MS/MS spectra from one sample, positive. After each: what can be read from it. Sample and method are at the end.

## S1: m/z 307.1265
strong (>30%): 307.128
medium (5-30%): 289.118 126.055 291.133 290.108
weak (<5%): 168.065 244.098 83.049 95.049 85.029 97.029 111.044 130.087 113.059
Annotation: By mass alone: 85.029 C4H5O2+. tR 1.1 min.

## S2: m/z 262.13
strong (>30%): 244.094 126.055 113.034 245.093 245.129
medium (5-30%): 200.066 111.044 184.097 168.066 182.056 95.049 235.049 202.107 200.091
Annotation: Not annotated. tR 1.1 min.

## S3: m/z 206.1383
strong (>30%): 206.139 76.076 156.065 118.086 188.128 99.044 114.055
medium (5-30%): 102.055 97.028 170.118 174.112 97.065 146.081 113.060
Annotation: By mass alone: 146.081 C6H12NO3+, 118.086 C5H12NO2+, 102.055 C4H8NO2+, 76.076 C3H10NO+. tR 1.1 min.

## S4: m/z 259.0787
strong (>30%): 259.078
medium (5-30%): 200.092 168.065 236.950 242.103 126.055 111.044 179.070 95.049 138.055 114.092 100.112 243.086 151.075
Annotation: No confident match or formula. tR 1.1 min.

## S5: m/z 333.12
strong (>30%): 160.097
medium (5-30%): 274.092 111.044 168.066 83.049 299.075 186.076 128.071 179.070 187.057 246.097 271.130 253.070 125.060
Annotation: Unassigned. tR 1.1 min.

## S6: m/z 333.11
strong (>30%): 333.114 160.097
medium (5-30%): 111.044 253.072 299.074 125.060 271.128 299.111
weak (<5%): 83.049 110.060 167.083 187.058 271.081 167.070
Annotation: No annotation. tR 1.2 min.

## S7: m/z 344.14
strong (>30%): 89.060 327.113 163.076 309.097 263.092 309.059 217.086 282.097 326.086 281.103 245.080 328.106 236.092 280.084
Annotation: By mass alone: 89.060 C4H9O2+. Often a marker: 89.060 (polyethylene glycol unit); isomers are possible. tR 1.3 min.

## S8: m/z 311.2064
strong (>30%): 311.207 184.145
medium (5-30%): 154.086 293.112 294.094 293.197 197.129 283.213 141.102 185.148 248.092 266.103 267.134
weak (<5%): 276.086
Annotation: Not annotated. tR 1.3 min.

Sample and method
Source given for the study: environmental samples
MS platform: Q Exactive
Preparation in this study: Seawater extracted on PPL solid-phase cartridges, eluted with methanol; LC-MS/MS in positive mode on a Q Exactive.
Material: seawater dissolved organic matter
Method: positive mode
Extract: PPL solid-phase extraction
Project: Marine DOM Hawaii K-Bay Survey
